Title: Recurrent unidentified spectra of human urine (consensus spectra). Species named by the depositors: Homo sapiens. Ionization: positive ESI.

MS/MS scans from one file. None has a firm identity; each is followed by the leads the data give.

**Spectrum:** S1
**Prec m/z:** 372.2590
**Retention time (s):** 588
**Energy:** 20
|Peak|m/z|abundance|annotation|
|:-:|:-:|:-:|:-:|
|1|89.059|557|C4H9O2+|
|2|121.028|193|C7H5O2+|
|3|133.086|741|C6H13O3+|
|4|134.060|70||
|5|177.112|222|C8H17O4+|
|6|178.086|98|C10H12NO2+|
|7|179.070|63|C10H11O3+|
|8|180.102|55|C10H14NO2+|
|9|196.097|132|C10H14NO3+|
|10|197.024|75||
|11|197.081|144|C10H13O4+|
|12|197.128|128||
|13|205.989|61||
|14|221.138|59||
|15|236.164|46||
|16|239.149|83|C10H23O6+|
|17|252.018|72||
|18|274.073|68||
|19|283.175|67|C12H27O7+ (loss of C4H11NO)|
|20|292.084|116||
|21|307.973|86||
|22|310.095|86||
|23|312.029|57||
|24|327.201|999|C14H31O8+ (loss of C2H7N)|
|25|328.205|126||
|26|329.035|95||
|27|336.058|62||
|28|354.068|374||
|29|355.069|62||
|30|372.260|133|precursor|
ID: Ion C16H38NO8+, likely [M+NH4]+ of C16H34O8; structure open. Class: Organooxygen compounds. This scan alone may not settle the call. (p = 0.89).
Possible structures for C16H34O8 [M+NH4]+ (probability): CCOCCOCCOCCOCCOCCOCCOCCO: 26%; none of these: 74%

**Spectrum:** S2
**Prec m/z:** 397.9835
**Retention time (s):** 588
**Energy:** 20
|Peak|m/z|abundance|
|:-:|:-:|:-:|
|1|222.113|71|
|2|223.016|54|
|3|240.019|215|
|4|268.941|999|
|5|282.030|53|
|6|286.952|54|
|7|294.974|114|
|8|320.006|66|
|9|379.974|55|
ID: Reads as inorganic or metal-containing ion. (p = 0.80)

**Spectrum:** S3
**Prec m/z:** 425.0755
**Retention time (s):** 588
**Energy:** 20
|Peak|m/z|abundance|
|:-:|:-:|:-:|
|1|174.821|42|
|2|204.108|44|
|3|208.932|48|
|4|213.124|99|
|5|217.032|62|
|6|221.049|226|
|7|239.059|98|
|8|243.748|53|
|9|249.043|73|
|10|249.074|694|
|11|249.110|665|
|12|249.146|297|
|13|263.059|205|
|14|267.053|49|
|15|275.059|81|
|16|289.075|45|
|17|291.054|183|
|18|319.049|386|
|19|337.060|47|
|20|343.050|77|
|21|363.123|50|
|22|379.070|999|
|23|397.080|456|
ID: Mass differences fit CO to 397.080, CH2O2 to 379.070. Ranked ion formulas (unconfirmed): C12H23N2NaO9PS+ (score 0.36, explains 88%).

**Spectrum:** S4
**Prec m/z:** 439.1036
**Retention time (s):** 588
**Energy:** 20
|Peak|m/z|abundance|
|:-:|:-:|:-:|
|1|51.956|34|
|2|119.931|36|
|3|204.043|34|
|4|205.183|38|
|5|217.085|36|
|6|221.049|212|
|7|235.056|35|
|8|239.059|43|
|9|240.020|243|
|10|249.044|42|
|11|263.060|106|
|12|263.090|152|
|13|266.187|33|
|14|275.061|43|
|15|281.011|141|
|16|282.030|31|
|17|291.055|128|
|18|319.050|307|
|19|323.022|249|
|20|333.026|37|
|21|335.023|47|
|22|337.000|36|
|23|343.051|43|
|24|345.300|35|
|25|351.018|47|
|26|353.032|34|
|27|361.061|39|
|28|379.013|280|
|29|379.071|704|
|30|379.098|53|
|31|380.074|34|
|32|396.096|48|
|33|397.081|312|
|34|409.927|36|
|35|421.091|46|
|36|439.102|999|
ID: Not annotated.

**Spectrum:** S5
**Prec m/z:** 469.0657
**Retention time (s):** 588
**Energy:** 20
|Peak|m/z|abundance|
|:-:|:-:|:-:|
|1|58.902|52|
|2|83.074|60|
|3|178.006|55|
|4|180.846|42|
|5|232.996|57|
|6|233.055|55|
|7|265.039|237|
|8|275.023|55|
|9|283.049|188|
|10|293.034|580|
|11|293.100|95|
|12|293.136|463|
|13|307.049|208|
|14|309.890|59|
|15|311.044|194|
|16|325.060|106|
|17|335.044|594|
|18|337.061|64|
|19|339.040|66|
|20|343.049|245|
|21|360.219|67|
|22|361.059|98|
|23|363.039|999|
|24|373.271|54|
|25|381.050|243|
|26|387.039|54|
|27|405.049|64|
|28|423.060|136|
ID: Mass differences fit CH2O2 to 423.060, C6H8O6 to 293.034. Ranked ion formulas (unconfirmed): C16H21O14S+ (score 0.30, explains 77%).

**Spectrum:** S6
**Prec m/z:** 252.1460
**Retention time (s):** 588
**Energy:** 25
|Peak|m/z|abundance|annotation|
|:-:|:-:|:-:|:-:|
|1|149.108|981|C9H13N2+|
|2|177.055|71||
|3|193.098|999|C10H13N2O2+ (loss of CH5N3)|
|4|198.969|46||
|5|200.919|92||
|6|208.156|44|C10H18N5+ (loss of CO2)|
|7|228.913|102||
|8|228.925|53||
|9|229.075|49||
|10|235.120|59|C11H15N4O2+ (loss of NH3)|
|11|252.146|651|precursor|
ID: Ion C11H18N5O2+, likely [M+H]+ of C11H17N5O2; structure open. (p = 0.72)

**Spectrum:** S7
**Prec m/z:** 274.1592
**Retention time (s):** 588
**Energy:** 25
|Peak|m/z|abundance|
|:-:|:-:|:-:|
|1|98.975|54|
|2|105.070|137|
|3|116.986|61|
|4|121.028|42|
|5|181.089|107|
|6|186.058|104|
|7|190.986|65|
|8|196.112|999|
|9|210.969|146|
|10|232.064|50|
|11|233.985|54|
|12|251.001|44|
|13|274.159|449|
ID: Mass differences fit C6H6 to 196.112. Ranked ion formulas (unconfirmed): C20H20N+ (score 0.55, explains 32%). Top candidate: [M+H]+ of C20H19N. Assuming C20H20N+: peaks explained: 196.112 C14H14N+, 105.070 C8H9+.

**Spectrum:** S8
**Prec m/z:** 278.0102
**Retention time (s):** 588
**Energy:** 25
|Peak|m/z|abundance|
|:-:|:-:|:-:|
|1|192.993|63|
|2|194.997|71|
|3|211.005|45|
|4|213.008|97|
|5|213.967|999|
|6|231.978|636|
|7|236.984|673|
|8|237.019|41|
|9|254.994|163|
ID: Reads as inorganic or metal-containing ion. (p = 0.80)
